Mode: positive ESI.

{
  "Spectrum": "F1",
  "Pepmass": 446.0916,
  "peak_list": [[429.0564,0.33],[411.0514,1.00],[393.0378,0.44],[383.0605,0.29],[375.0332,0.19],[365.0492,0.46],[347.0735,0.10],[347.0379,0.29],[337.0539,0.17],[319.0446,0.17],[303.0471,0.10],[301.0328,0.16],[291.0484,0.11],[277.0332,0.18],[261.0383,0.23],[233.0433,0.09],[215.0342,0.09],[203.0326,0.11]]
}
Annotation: No annotation. RT 0.9 min.

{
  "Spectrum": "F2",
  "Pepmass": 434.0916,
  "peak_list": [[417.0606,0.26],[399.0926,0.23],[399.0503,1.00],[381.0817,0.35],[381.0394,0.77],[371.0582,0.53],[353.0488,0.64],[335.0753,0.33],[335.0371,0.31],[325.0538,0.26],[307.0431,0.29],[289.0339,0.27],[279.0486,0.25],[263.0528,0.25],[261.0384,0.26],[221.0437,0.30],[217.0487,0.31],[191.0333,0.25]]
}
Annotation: Unknown. RT 0.9 min.

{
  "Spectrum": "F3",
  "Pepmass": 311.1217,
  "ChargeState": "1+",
  "peak_list": [[311.1229,1.00,"C14H19N2O6+ precursor"],[293.1463,0.02],[293.1117,0.22,"C14H17N2O5+ (loss of H2O)"],[293.0761,0.03],[275.1021,0.07,"C14H15N2O4+ (loss of 2 H2O)"],[267.1364,0.01],[265.1176,0.01,"C13H17N2O4+ (loss of CH2O2)"],[257.0908,0.01,"C14H13N2O3+ (loss of 3 H2O)"],[251.1021,0.02,"C12H15N2O4+ (loss of C2H4O2)"],[249.1230,0.03,"C13H17N2O3+ (loss of CH2O3)"],[249.0875,0.03],[247.1074,0.04,"C13H15N2O3+ (loss of CH2O2 + H2O)"],[233.0917,0.01,"C12H13N2O3+ (loss of C2H6O3)"],[231.1117,0.04,"C13H15N2O2+ (loss of CH4O4)"],[231.0764,0.06],[203.1165,0.01,"C12H15N2O+"],[189.0649,0.02,"C10H9N2O2+"],[177.0656,0.01,"C9H9N2O2+"]]
}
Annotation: C14H19N2O6+; most likely C14H18N2O6 as [M+H]+. No structure assigned. Confidence 0.88. RT 0.9 min.
Structure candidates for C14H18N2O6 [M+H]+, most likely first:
O=C(O)CCCNC1=CC(=O)C(NCCCC(=O)O)=CC1=O: 0.14
O=C(O)CCCCNC=CC1=CC(C(=O)O)=NC(C(=O)O)C1 (in silico): 0.06
something else: 0.80

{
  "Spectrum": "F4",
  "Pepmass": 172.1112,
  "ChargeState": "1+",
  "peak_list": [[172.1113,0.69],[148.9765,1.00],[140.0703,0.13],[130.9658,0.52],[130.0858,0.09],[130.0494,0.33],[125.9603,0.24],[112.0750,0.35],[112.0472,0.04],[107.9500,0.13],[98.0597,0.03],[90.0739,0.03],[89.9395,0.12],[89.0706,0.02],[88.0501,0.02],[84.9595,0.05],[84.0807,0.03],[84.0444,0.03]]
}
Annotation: Reads as inorganic or metal-containing ion. Confidence 0.80. RT 3.0 min.

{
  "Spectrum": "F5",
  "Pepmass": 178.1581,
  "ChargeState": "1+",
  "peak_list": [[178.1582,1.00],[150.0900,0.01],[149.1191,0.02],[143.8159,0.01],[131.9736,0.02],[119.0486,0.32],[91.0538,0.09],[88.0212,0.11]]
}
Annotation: Ion formula probably C12H20N+. RT 3.1 min.

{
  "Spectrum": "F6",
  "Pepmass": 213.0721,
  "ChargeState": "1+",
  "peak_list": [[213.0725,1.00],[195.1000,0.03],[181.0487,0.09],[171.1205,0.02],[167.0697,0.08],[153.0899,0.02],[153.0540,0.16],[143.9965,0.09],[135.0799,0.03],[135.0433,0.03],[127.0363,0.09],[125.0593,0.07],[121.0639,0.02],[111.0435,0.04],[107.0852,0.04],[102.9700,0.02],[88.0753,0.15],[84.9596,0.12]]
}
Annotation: Ion formula probably C8H14NaO5+. The call may need more than this one scan. RT 3.2 min.

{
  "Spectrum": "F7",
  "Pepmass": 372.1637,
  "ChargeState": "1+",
  "peak_list": [[355.1370,0.54,"C17H23O8+ (loss of NH3)"],[355.0998,0.23],[337.1613,0.22],[337.1261,1.00,"C17H21O7+ (loss of H2O + NH3)"],[337.0891,0.40],[319.1523,0.30],[319.1159,0.62,"C17H19O6+ (loss of 2 H2O + NH3)"],[309.1310,0.60,"C16H21O6+ (loss of CH5NO2)"],[309.0940,0.31],[305.0997,0.27,"C16H17O6+ (loss of CH9NO2)"],[291.1211,0.49,"C16H19O5+ (loss of CH7NO3)"],[277.1062,0.40,"C15H17O5+ (loss of C2H9NO3)"],[273.1113,0.28,"C16H17O4+ (loss of CH9NO4)"],[259.0948,0.27,"C15H15O4+"],[231.1004,0.17,"C14H15O3+"],[217.0854,0.16],[203.1060,0.35,"C13H15O2+"],[173.0955,0.18,"C12H13O+"]]
}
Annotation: C17H26NO8+; most likely C17H22O8 as [M+NH4]+. No structure assigned. Confidence 0.90. RT 4.2 min.

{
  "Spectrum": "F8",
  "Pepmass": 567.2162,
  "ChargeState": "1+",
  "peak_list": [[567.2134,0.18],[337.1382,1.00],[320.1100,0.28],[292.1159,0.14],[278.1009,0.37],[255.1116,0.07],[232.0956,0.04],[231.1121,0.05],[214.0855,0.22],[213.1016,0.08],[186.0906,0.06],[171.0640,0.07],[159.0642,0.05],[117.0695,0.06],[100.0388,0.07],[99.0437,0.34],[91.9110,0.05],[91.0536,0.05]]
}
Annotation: Fragments with one fitting formula: 117.0695 C9H9+, 100.0388 C4H6NO2+, 99.0437 C5H7O2+. Tentative formulas, best first: C26H35N2O12+, score 0.20. RT 4.7 min.

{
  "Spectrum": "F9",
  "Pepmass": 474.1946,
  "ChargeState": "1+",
  "peak_list": [[439.1562,0.20],[421.1489,0.08,"C21H25O9+ (loss of 2 H2O + NH3)"],[407.1338,0.19],[393.1556,0.06],[379.1382,0.14,"C19H23O8+ (loss of C2H9NO3)"],[361.1270,0.08,"C19H21O7+"],[319.0809,0.06],[301.1071,0.07],[273.1107,0.09],[273.0748,0.07],[261.1110,0.07,"C15H17O4+"],[245.0803,0.08,"C14H13O4+"],[221.0798,0.14,"C12H13O4+"],[175.0748,0.06,"C11H11O2+"],[161.0800,0.08,"C7H13O4+"],[137.0589,0.06,"C8H9O2+"],[127.0751,0.06,"C7H11O2+"],[117.0540,1.00,"C5H9O3+"]]
}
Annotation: Ion formula probably C21H32NO11+. Confidence 0.83. RT 5.0 min.

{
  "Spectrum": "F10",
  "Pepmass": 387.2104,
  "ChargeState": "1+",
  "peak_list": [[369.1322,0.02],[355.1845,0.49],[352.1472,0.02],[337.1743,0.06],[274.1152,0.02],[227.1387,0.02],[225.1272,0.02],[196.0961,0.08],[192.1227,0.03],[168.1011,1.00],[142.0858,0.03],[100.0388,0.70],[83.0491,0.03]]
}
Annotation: Precursor loses CH4O to 355.1845. Tentative formulas, best first: C18H31N2O7+, score 0.66. Top candidate: [M+H]+ of C18H30N2O7. Under C18H31N2O7+: fragment formulas: 355.1845 C17H27N2O6+, 337.1743 C17H25N2O5+, 196.0961 C10H14NO3+, 168.1011 C9H14NO2+, 100.0388 C4H6NO2+. RT 5.2 min.

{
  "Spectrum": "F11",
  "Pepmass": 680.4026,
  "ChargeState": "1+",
  "peak_list": [[382.8672,0.06],[217.0527,0.05],[154.8500,0.05],[133.0856,0.22,"C6H13O3+"],[117.0541,1.00,"C5H9O3+"],[100.8858,0.05],[89.0593,0.48,"C4H9O2+"]]
}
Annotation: [M+NH4]+ of C29H58O16; best candidate, uncertain: COC(=O)COCCOCCOCCOCCOCCOCCOCCOCCOCCOCCOCCOCCOCCO. Likely class: Carboxylic acids and derivatives. Confidence 0.67. RT 5.4 min.
Structure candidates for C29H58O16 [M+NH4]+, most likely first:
COC(=O)COCCOCCOCCOCCOCCOCCOCCOCCOCCOCCOCCOCCOCCO: 0.67
O=C(O)CCOCCOCCOCCOCCOCCOCCOCCOCCOCCOCCOCCOCCOCCO: 0.03
something else: 0.30

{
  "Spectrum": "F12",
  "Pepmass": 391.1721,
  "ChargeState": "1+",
  "peak_list": [[391.1725,1.00,"C21H27O7+ precursor"],[373.1631,0.13,"C21H25O6+ (loss of H2O)"],[373.1231,0.05],[345.1685,0.05,"C20H25O5+ (loss of CH2O2)"],[331.1547,0.05],[329.1703,0.06],[327.1236,0.04],[313.1423,0.06,"C19H21O4+ (loss of C2H6O3)"],[313.1050,0.05,"C18H17O5+ (loss of C3H10O2)"],[299.1257,0.07,"C18H19O4+ (loss of C3H8O3)"],[295.1328,0.04],[285.1462,0.05],[271.1339,0.05],[239.1070,0.06],[225.1263,0.11,"C16H17O+"],[201.0905,0.06,"C13H13O2+"],[167.0329,0.05,"C8H7O4+"],[149.0229,0.61,"C8H5O3+"]]
}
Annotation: Ion formula probably C21H27O7+. This scan alone may not settle the call. Confidence 0.62. RT 5.5 min.

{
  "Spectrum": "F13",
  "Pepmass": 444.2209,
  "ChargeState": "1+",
  "peak_list": [[427.1547,0.09],[409.1471,0.23],[391.1750,0.08],[391.1302,0.11],[377.1208,0.15],[363.1429,0.22,"C19H23O7+ (loss of C2H11NO2)"],[349.1632,0.08,"C19H25O6+ (loss of C2H9NO3)"],[349.1266,0.20,"C18H21O7+ (loss of C3H13NO2)"],[331.1519,0.13,"C19H23O5+"],[331.1156,0.19,"C18H19O6+"],[321.1320,0.08],[189.0906,0.14,"C12H13O2+"],[161.0804,0.18,"C7H13O4+"],[133.0855,0.18,"C6H13O3+"],[117.0541,1.00,"C5H9O3+"],[103.0386,0.48,"C4H7O3+"],[89.0594,0.25,"C4H9O2+"],[87.0437,0.42,"C4H7O2+"]]
}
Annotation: Ion formula probably C21H34NO9+. Confidence 0.61. RT 5.9 min.

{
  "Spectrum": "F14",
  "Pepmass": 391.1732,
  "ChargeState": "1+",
  "peak_list": [[391.1767,0.45,"C21H27O7+ precursor"],[373.1642,0.10,"C21H25O6+ (loss of H2O)"],[373.1247,0.09],[353.2688,0.05],[341.1361,0.06,"C20H21O5+ (loss of CH6O2)"],[331.1509,0.07],[327.1924,0.06],[327.1579,0.09,"C20H23O4+ (loss of CH2O2 + H2O)"],[313.1418,0.07,"C19H21O4+ (loss of C2H6O3)"],[313.1059,0.09,"C18H17O5+ (loss of C3H10O2)"],[299.1603,0.08],[299.1268,0.05,"C18H19O4+ (loss of C3H8O3)"],[285.1448,0.06],[255.1013,0.08,"C16H15O3+"],[243.0999,0.07,"C15H15O3+"],[189.0901,0.06,"C12H13O2+"],[149.0226,1.00,"C8H5O3+"],[119.0848,0.06,"C9H11+"]]
}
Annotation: [M+H]+ of C21H26O7; best candidate, uncertain: Salvinorin B, COC(=O)C1CC(O)C(=O)C2C1(C)CCC1C(=O)OC(c3ccoc3)CC12C. Confidence 0.67. RT 6.2 min.
Structure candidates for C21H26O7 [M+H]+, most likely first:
Salvinorin B, COC(=O)C1CC(O)C(=O)C2C1(C)CCC1C(=O)OC(c3ccoc3)CC12C: 0.67
COC(=O)C1=CCCC2C13CCC(C)C21CC(C2=CC(OC)OC2=O)OC1O3: 0.04
something else: 0.29

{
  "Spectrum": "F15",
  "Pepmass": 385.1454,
  "peak_list": [[385.1454,0.78,"C16H26NaO9+ precursor"],[299.1081,0.19,"C12H20NaO7+ (loss of C4H6O2)"],[281.0982,0.23,"C12H18NaO6+"],[213.0724,0.25,"C8H14NaO5+"],[195.0621,0.21,"C8H12NaO4+"],[161.0802,0.09,"C7H13O4+"],[133.0852,0.05,"C6H13O3+"],[127.0360,0.02],[118.0575,0.02],[117.0905,0.04],[117.0541,1.00,"C5H9O3+"],[89.0593,0.09,"C4H9O2+"],[87.0436,0.03]]
}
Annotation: [M+Na]+ of C16H26O9; best candidate, uncertain: CC(O)CC(=O)OC(C)CC(=O)OC(C)CC(=O)OC(C)CC(=O)O. Confidence 0.56. RT 6.2 min.
Structure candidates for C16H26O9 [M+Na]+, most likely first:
CC(O)CC(=O)OC(C)CC(=O)OC(C)CC(=O)OC(C)CC(=O)O: 0.56
something else: 0.44

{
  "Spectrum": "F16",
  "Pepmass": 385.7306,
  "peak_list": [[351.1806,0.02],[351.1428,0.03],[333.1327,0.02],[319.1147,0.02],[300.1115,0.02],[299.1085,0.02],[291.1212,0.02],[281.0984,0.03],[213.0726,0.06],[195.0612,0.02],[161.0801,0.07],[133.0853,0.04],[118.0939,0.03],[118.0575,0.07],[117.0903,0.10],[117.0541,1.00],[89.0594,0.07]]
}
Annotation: Fragments with one fitting formula: 161.0801 C7H13O4+, 117.0903 C6H13O2+, 117.0541 C5H9O3+, 89.0594 C4H9O2+. RT 6.2 min.

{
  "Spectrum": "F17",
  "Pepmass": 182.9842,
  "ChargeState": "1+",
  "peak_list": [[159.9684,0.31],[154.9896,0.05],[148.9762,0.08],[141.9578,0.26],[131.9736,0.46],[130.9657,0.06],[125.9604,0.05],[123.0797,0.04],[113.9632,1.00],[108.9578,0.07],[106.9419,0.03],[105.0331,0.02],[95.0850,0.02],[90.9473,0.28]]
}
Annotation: Reads as inorganic or metal-containing ion. Confidence 0.80. RT 7.0 min.

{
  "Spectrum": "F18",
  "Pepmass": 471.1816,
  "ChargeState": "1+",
  "peak_list": [[471.1806,1.00,"C20H32NaO11+ precursor"],[386.8405,0.02],[385.1444,0.16,"C16H26NaO9+ (loss of C4H6O2)"],[367.1344,0.24,"C16H24NaO8+"],[299.1076,0.29],[281.0975,0.49,"C12H18NaO6+"],[281.0681,0.02],[213.0718,0.19,"C8H14NaO5+"],[197.1307,0.02],[195.0618,0.31,"C8H12NaO4+"],[174.1375,0.01],[161.0945,0.02],[137.0965,0.01],[119.0849,0.02],[95.0481,0.01]]
}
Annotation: Likely CC(O)CC(=O)OC(C)CC(=O)OC(C)CC(=O)OC(C)CC(=O)OC(C)CC(=O)O (C20H32O11, [M+Na]+). Likely class: Carboxylic acids and derivatives. Confidence 0.78. RT 7.2 min.
Structure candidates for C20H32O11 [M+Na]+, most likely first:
CC(O)CC(=O)OC(C)CC(=O)OC(C)CC(=O)OC(C)CC(=O)OC(C)CC(=O)O: 0.78
something else: 0.22

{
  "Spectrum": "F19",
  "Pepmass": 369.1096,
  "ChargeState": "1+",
  "peak_list": [[337.0833,1.00,"C15H17N2O5S+ (loss of CH4O)"],[293.0937,0.29,"C14H17N2O3S+ (loss of C2H4O3)"],[278.0705,0.02],[275.0838,0.04],[229.0982,0.02],[209.0366,0.20,"C9H9N2O2S+"],[182.0258,0.15,"C8H8NO2S+"],[164.0312,0.02],[163.0495,0.04]]
}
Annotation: Ion formula probably C16H21N2O6S+. Confidence 0.53. RT 9.3 min.

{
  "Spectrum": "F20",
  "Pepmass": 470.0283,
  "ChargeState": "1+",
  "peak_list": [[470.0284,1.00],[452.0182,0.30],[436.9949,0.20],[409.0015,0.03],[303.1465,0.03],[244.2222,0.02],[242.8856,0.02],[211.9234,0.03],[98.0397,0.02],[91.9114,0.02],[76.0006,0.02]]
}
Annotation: Precursor loses H2O to 452.0182. RT 9.4 min.

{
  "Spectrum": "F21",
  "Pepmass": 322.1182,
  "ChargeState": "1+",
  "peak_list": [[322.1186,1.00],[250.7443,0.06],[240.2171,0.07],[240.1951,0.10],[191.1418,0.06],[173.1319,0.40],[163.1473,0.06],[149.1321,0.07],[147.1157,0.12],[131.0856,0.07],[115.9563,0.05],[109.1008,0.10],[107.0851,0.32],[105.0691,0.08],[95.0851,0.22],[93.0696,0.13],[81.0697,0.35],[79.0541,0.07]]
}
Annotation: Fragments with one fitting formula: 173.1319 C13H17+, 163.1473 C12H19+, 149.1321 C11H17+, 147.1157 C11H15+, 109.1008 C8H13+, 107.0851 C8H11+, 105.0691 C8H9+, 95.0851 C7H11+, 93.0696 C7H9+, 81.0697 C6H9+, 79.0541 C6H7+. RT 9.7 min.

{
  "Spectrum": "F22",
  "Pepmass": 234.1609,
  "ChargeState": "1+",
  "peak_list": [[234.1611,1.00,"C12H25ClNO+ precursor"],[198.1842,0.21,"C12H24NO+ (loss of HCl)"],[181.1579,0.15],[163.1474,0.40],[123.1163,0.04,"C9H15+"],[121.1011,0.12,"C9H13+"],[114.0911,0.05,"C6H12NO+"],[111.0796,0.06,"C7H11O+"],[109.1009,0.04,"C8H13+"],[107.0848,0.11,"C8H11+"],[100.0754,0.05,"C5H10NO+"],[97.1007,0.23,"C7H13+"],[97.0646,0.06,"C6H9O+"],[95.0854,0.05,"C7H11+"],[93.0696,0.04,"C7H9+"],[86.0595,0.04,"C4H8NO+"],[83.0854,0.27,"C6H11+"],[81.0699,0.11,"C6H9+"]]
}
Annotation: Ion formula probably C12H25ClNO+. Confidence 0.79. RT 9.8 min.

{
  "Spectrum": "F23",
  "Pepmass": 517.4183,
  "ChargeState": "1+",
  "peak_list": [[242.2104,1.00,"C14H28NO2+"],[226.1796,0.14,"C13H24NO2+"],[210.1834,0.12,"C13H24NO+"],[198.1840,0.17,"C12H24NO+"],[181.1578,0.07,"C12H21O+"],[180.1733,0.03],[175.1472,0.06,"C13H19+"],[163.1470,0.16,"C12H19+"],[121.1008,0.03],[111.0802,0.02],[109.1007,0.06,"C8H13+"],[107.0850,0.06,"C8H11+"],[97.1008,0.08,"C7H13+"],[97.0644,0.06,"C6H9O+"],[95.0851,0.11,"C7H11+"],[93.0693,0.02],[83.0854,0.07,"C6H11+"],[81.0697,0.09,"C6H9+"]]
}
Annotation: Ion formula probably C28H57N2O6+. Confidence 0.80. RT 10.5 min.

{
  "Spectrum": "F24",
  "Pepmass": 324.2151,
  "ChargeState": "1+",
  "peak_list": [[307.2609,0.02],[205.0843,0.02],[149.0227,0.51,"C8H5O3+"],[124.1193,0.02],[123.1164,0.02],[121.0641,0.04],[105.0694,1.00,"C8H9+"],[95.0851,0.03],[95.0486,0.11,"C6H7O+"],[83.0853,0.03],[81.0694,0.02]]
}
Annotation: C18H30NO4+; most likely C18H26O4 as [M+NH4]+. No structure assigned. Confidence 0.85. RT 10.5 min.

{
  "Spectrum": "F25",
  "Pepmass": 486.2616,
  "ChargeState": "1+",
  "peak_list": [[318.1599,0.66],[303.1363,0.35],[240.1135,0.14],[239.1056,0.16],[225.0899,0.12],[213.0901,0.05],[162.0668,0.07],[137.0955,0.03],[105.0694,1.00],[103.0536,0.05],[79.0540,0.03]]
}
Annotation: Tentative formulas, best first: C31H36NO4+, score 0.89. Top candidate: [M+H]+ of C31H35NO4. Under C31H36NO4+: main product ions: 303.1363 C21H19O2+, 239.1056 C16H15O2+, 225.0899 C15H13O2+, 213.0901 C14H13O2+, 105.0694 C8H9+, 103.0536 C8H7+. RT 10.6 min.

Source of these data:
Source given for the study: environmental samples
Mass spectrometer: Q Exactive
Preparation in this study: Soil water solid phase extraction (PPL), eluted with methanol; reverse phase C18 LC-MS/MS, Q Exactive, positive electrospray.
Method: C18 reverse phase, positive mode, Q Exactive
Material: soil dissolved organic matter
Setting: Amazon rain-forest soil
Extract: solid phase extraction (PPL), methanol
Title: Soil DOM
MassIVE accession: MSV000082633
